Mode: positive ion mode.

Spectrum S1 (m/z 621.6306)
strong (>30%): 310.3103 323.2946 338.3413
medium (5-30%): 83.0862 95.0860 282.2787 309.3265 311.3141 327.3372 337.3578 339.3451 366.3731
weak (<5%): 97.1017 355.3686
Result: Low-mass fragments fit 95.0860 C7H11+, 83.0862 C6H11+. Candidate ion formulas, none certain: C40H81N2O2+ (score 0.27, explains 87%). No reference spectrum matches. Retention time: 583 s.

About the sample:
Source: Mus musculus
Acquired on: Q Exactive Plus
Material: cells
Treatment: imidacloprid
Strain: Neuro-2a
Title: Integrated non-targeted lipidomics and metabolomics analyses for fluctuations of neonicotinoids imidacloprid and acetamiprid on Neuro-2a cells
